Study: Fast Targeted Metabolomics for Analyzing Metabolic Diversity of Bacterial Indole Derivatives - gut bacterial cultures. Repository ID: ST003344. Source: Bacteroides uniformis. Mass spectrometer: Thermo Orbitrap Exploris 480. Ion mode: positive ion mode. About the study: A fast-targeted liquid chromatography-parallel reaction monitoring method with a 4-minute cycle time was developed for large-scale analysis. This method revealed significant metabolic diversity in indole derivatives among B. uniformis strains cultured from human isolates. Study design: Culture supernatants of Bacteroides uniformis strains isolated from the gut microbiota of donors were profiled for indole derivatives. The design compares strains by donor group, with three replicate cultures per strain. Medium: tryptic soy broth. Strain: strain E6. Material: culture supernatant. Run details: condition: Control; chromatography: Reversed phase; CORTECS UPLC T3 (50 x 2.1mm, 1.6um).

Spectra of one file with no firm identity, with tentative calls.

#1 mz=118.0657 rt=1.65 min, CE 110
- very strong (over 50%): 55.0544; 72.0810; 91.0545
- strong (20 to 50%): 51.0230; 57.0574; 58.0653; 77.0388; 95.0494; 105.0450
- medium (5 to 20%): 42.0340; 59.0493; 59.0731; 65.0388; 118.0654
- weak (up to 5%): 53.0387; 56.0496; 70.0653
Precursor loses HCN to 91.0545. Small ions: 91.0545 C7H7+, 77.0388 C6H5+, 65.0388 C5H5+, 51.0230 C4H3+. Formula: undetermined. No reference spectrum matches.

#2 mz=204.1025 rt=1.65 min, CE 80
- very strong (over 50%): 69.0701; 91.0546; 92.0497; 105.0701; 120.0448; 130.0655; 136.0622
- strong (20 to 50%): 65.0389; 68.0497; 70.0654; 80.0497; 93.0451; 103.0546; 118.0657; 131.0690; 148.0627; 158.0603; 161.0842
Ion formula probably C12H14NO2+. A better scan would help confirm this.
Peak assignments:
  m/z 65.0389 C5H5+
  m/z 68.0497 C4H6N+
  m/z 69.0701 C5H9+
  m/z 70.0654 C4H8N+
  m/z 80.0497 C5H6N+
  m/z 91.0546 C7H7+
  m/z 92.0497 C6H6N+
  m/z 103.0546 C8H7+
  m/z 105.0701 C8H9+ (C4H5NO2 lost)
  m/z 118.0657 C8H8N+ (C4H6O2 lost)
  m/z 120.0448 C7H6NO+ (C5H8O lost)
  m/z 130.0655 C9H8N+ (C3H6O2 lost)
  m/z 158.0603 C10H8NO+ (C2H6O lost)
  m/z 161.0842 C10H11NO+•

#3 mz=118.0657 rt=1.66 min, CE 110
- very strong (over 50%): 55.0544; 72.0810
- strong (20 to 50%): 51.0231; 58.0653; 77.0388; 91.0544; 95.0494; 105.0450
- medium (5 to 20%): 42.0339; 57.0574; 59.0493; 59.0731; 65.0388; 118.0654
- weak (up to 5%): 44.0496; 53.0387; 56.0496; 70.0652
Precursor loses HCN to 91.0544. Small ions: 91.0544 C7H7+, 77.0388 C6H5+, 65.0388 C5H5+, 51.0231 C4H3+. Formula: undetermined. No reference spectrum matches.
